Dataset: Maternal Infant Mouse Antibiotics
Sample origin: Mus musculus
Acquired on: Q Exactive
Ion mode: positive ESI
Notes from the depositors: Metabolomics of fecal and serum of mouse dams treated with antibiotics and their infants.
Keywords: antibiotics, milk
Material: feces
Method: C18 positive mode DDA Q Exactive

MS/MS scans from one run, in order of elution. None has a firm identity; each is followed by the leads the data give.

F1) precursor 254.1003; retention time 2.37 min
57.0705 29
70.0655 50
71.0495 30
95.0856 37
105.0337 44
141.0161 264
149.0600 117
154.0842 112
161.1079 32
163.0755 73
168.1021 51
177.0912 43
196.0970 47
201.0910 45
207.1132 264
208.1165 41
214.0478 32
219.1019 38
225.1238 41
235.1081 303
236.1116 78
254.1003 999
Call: Ion formula probably C10H17NNaO5+. This ion alone may not settle the call.

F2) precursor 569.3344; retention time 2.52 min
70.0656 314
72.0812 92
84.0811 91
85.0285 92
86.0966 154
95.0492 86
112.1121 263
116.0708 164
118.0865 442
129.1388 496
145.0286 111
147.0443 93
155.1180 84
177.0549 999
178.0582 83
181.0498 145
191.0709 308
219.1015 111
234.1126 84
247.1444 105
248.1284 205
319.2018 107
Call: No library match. Tentative formulas, best first: C31H45N4O6+ (100% of fragment height). By mass alone: 155.1180 C8H15N2O+, 129.1388 C7H17N2+, 118.0865 C5H12NO2+, 116.0708 C5H10NO2+, 112.1121 C7H14N+, 95.0492 C6H7O+, 86.0966 C5H12N+, 85.0285 C4H5O2+, 84.0811 C5H10N+, 72.0812 C4H10N+, 70.0656 C4H8N+.

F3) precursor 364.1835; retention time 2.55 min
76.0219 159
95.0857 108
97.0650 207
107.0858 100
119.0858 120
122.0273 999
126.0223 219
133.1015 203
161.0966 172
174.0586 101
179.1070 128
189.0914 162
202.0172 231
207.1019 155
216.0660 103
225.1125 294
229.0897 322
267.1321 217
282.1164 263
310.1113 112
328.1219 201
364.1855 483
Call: Ion formula probably C16H27N3NaO5+. This ion alone may not settle the call.

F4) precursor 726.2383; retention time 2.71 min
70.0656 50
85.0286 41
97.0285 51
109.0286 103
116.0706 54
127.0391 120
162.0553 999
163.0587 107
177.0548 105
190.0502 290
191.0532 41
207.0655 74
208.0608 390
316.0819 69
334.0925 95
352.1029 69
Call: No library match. Tentative formulas, best first: C40H40NO10S+ (89% of fragment height). By mass alone: 127.0391 C6H7O3+, 116.0706 C5H10NO2+, 109.0286 C6H5O2+, 97.0285 C5H5O2+.

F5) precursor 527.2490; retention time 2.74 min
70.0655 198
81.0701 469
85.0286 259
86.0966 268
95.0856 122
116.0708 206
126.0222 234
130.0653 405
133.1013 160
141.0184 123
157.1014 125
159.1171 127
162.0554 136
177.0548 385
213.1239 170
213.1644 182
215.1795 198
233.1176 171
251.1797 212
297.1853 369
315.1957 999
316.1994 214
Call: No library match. No formula scored well. By mass alone: 159.1171 C12H15+, 157.1014 C12H13+, 141.0184 C6H5O4+, 133.1013 C10H13+, 130.0653 C9H8N+, 116.0708 C5H10NO2+, 95.0856 C7H11+, 86.0966 C5H12N+, 85.0286 C4H5O2+, 81.0701 C6H9+, 70.0655 C4H8N+.

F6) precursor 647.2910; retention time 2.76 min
70.0655 136 C4H8N+
86.0968 85 C5H12N+
104.1072 66 C5H14NO+
105.0702 49 C8H9+
116.0707 51 C5H10NO2+
120.0810 46 C8H10N+
145.0285 49 C9H5O2+
146.0605 100 C9H8NO+
147.0446 48 C9H7O2+
162.0553 100 C9H8NO2+
163.0393 999 C9H7O3+
164.0423 46
177.0551 182 C10H9O3+
178.0587 41
184.0738 45 C10H11NNaO+
190.0502 48 C10H8NO3+
204.8042 49
243.2082 40
325.0924 63 C15H17O8+
Call: Likely formula C29H44N4O11 ([M+Na]+, ion C29H44N4NaO11+). This ion alone may not settle the call. Confidence 0.87.

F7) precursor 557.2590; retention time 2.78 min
70.0655 96 C4H8N+
81.0702 51 C6H9+
86.0967 74 C5H12N+
106.0653 999 C7H8N+
109.0650 47 C7H9O+
116.0707 60 C5H10NO2+
146.0603 60 C9H8NO+
160.0432 147
162.0552 129 C9H8NO2+
163.0865 108 C9H11N2O+
164.0710 172 C9H10NO2+
190.0500 51 C10H8NO3+
191.0818 72 C10H11N2O2+
192.0656 186 C10H10NO3+
201.0663 105 C11H9N2O2+
209.0923 526 C10H13N2O3+
259.0722 71 C13H11N2O4+
279.1134 47 C17H15N2O2+
333.0906 83
Call: Likely formula C26H38N4O8 ([M+Na]+, ion C26H38N4NaO8+). This ion alone may not settle the call. Confidence 0.78.

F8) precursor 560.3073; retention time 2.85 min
81.0701 118 C6H9+
85.0287 94 C4H5O2+
86.0966 222
89.0598 101 C4H9O2+
104.1072 94
116.0707 156
141.0184 236 C6H5O4+
145.0287 170 C9H5O2+
146.0602 656
159.1170 106 C12H15+
162.0552 261 C9H8NO2+
174.0552 216 C10H8NO2+
177.0549 999 C10H9O3+
184.0734 169 C9H12O4+•
192.0659 166 C10H10NO3+
207.0658 134 C11H11O4+
208.0610 110 C10H10NO4+
277.1958 90 C21H25+
295.2059 247 C21H27O+
313.2169 262
314.2200 88
331.2275 129 C21H31O3+
Call: Ion formula probably C27H46NO11+. Confidence 0.71.

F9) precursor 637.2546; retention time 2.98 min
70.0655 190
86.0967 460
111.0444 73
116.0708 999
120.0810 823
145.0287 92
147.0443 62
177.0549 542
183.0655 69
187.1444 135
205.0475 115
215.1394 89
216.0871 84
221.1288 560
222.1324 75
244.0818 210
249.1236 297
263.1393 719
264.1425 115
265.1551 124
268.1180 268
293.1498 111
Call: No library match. No formula scored well. By mass alone: 120.0810 C8H10N+, 116.0708 C5H10NO2+, 111.0444 C6H7O2+, 86.0967 C5H12N+, 70.0655 C4H8N+.

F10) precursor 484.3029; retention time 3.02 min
67.0547 110 C5H7+
81.0701 178 C6H9+
82.0654 137 C5H8N+
84.0810 275 C5H10N+
93.0700 112 C7H9+
95.0605 117 C5H7N2+
95.0857 128 C7H11+
107.0858 121 C8H11+
109.1014 118 C8H13+
110.0603 524 C6H8NO+
110.0714 999 C5H8N3+
112.0871 119 C5H10N3+
116.0708 187 C5H10NO2+
125.0962 111 C8H13O+
145.1015 111 C11H13+
156.0771 610 C6H10N3O2+
195.1495 599 C11H19N2O+
223.1443 147 C12H19N2O2+
309.0871 172
420.2861 116 C23H38N3O4+ (CH2O2 + H2O lost)
466.2918 174 C24H40N3O6+ (H2O lost)
484.3027 821 precursor
Call: Ion formula probably C24H42N3O7+. Confidence 0.85.

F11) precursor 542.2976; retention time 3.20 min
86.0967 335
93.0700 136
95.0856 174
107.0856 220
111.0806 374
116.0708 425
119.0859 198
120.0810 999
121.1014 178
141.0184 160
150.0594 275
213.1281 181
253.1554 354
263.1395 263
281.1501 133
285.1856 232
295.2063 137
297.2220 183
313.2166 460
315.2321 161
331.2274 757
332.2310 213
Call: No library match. No formula scored well. By mass alone: 141.0184 C6H5O4+, 121.1014 C9H13+, 120.0810 C8H10N+, 119.0859 C9H11+, 116.0708 C5H10NO2+, 111.0806 C7H11O+, 107.0856 C8H11+, 95.0856 C7H11+, 93.0700 C7H9+, 86.0967 C5H12N+.

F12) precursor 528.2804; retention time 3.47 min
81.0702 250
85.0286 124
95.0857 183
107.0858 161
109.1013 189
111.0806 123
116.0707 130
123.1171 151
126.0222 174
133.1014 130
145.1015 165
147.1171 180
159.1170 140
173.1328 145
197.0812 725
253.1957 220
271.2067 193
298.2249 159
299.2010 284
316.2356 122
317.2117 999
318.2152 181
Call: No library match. No formula scored well. By mass alone: 173.1328 C13H17+, 159.1170 C12H15+, 147.1171 C11H15+, 145.1015 C11H13+, 133.1014 C10H13+, 123.1171 C9H15+, 116.0707 C5H10NO2+, 111.0806 C7H11O+, 109.1013 C8H13+, 107.0858 C8H11+, 95.0857 C7H11+, 85.0286 C4H5O2+, 81.0702 C6H9+.

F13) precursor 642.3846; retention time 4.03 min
81.0701 217 C6H9+
95.0857 259 C7H11+
97.1012 177 C7H13+
107.0857 206 C8H11+
109.1013 190 C8H13+
133.1013 192 C10H13+
141.0184 169 C6H5O4+
145.1015 173 C11H13+
147.1170 184 C11H15+
159.1169 173 C12H15+
177.0548 198 C10H9O3+
181.1225 191 C11H17O2+
203.1434 191 C14H19O+
209.1536 208 C13H21O2+
253.1957 213 C19H25+
271.2051 174 C19H27O+
377.2841 242
395.2946 999
396.2987 372
413.3057 862 C27H41O3+
414.3088 217
431.3162 168 C27H43O4+
Call: Ion formula probably C33H56NO11+. This scan alone may not settle the call. Confidence 0.69.

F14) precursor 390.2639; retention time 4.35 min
57.0705 63 C4H9+
60.0813 122 C3H10N+
67.0547 103 C5H7+
71.0860 88 C5H11+
79.0546 62 C6H7+
81.0702 116 C6H9+
85.0287 999 C4H5O2+
86.0320 47
91.0544 65 C7H7+
93.0701 89 C7H9+
95.0857 78 C7H11+
107.0857 71 C8H11+
109.1014 67 C8H13+
119.0857 73 C9H11+
121.1015 58 C9H13+
133.1016 49 C10H13+
135.1172 53 C10H15+
147.1171 46 C11H15+
149.0237 634 C8H5O3+
167.0340 47 C8H7O4+
331.1886 103
390.2643 161 precursor
Call: A weak lead: CAR 16:5, C23H35NO4, [M+H]+. Confidence 0.71.

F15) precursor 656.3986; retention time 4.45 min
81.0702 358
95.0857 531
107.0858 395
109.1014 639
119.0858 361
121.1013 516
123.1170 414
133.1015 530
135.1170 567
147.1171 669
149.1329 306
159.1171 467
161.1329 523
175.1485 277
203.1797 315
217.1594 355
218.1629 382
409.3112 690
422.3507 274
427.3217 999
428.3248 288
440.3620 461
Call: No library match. No formula scored well. By mass alone: 161.1329 C12H17+, 159.1171 C12H15+, 149.1329 C11H17+, 147.1171 C11H15+, 135.1170 C10H15+, 133.1015 C10H13+, 123.1170 C9H15+, 121.1013 C9H13+, 119.0858 C9H11+, 109.1014 C8H13+, 107.0858 C8H11+, 95.0857 C7H11+, 81.0702 C6H9+.

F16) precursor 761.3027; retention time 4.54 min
89.0598 86 C4H9O2+
133.0863 65 C6H13O3+
184.0736 151 C9H12O4+•
241.1339 731 C15H17N2O+
242.1372 142
268.8644 50
281.1294 62 C17H17N2O2+
283.1449 57 C17H19N2O2+
291.8808 50
299.1396 999 C17H19N2O3+
300.1418 164
301.1542 90 C17H21N2O3+
359.0243 62 C13H11O12+
457.1603 63 C23H25N2O8+
475.1724 486 C23H27N2O9+
476.1751 80
480.3029 54
569.2655 58 C34H37N2O6+
576.1249 56 C28H22N3O11+
619.7394 58
635.6069 55
726.4744 74
Call: Likely formula C39H44N4O12 ([M+H]+, ion C39H45N4O12+). Likely class: Tetrapyrroles and derivatives. Confidence 0.90.
Chance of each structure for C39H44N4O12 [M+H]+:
Bilirubin glucuronide, C=CC1=C(C)C(=Cc2[nH]c(Cc3[nH]c(C=C4NC(=O)C(C)=C4C=C)c(C)c3CCC(=O)O)c(CCC(=O)OC3OC(C(=O)O)C(O)C(O)C3O)c2C)NC1=O: 0.25
mono(glucosyluronic acid)bilirubin, C=CC1=C(C)C(=Cc2[nH]c(Cc3[nH]c(C=C4NC(=O)C(C)=C4C=C)c(C)c3CCC(=O)OC3OC(C(=O)O)C(O)C(O)C3O)c(CCC(=O)O)c2C)NC1=O: 0.21
C=CC1=C(C)C(=Cc2[nH]c(Cc3[nH]c(C=C4NC(=O)C(C)=C4C=C)c(C)c3CCC(=O)O)c(CCC(=O)OC3C(O)OC(C(=O)O)C(O)C3O)c2C)NC1=O: 0.06
not listed: 0.48

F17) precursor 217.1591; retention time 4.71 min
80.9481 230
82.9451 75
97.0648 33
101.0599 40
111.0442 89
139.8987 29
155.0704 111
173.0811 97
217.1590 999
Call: Ion formula probably C15H21O+.

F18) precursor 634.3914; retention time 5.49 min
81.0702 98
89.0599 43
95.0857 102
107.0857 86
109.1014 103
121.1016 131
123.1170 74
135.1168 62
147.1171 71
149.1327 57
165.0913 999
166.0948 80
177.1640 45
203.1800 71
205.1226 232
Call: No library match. Tentative formulas, best first: C30H56N3O11+ (100% of fragment height). Under C30H56N3O11+: fragments: 205.1226 C13H17O2+, 203.1800 C15H23+, 177.1640 C13H21+, 165.0913 C10H13O2+, 149.1327 C11H17+, 147.1171 C11H15+, 135.1168 C10H15+, 123.1170 C9H15+, 121.1016 C9H13+, 109.1014 C8H13+, 107.0857 C8H11+, 95.0857 C7H11+, 89.0599 C4H9O2+, 81.0702 C6H9+.

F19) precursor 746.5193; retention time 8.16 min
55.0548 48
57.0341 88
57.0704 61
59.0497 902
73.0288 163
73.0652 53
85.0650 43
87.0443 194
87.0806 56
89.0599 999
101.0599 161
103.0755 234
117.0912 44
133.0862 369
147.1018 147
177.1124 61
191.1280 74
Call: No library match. Tentative formulas, best first: C36H77NO12P+ (90% of fragment height); C43H72NO9+ (90% of fragment height). By mass alone: 147.1018 C7H15O3+, 133.0862 C6H13O3+, 103.0755 C5H11O2+, 101.0599 C5H9O2+, 89.0599 C4H9O2+, 87.0806 C5H11O+, 87.0443 C4H7O2+, 73.0652 C4H9O+, 73.0288 C3H5O2+, 59.0497 C3H7O+, 57.0704 C4H9+.

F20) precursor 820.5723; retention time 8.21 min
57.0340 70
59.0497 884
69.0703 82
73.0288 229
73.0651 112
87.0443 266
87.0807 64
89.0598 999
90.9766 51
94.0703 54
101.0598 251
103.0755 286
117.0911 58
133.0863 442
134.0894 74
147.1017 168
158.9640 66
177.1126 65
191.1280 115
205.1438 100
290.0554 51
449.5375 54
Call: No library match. No formula scored well. By mass alone: 147.1017 C7H15O3+, 133.0863 C6H13O3+, 117.0911 C6H13O2+, 103.0755 C5H11O2+, 101.0598 C5H9O2+, 89.0598 C4H9O2+, 87.0807 C5H11O+, 87.0443 C4H7O2+, 73.0651 C4H9O+, 73.0288 C3H5O2+, 69.0703 C5H9+, 59.0497 C3H7O+, 57.0340 C3H5O+.
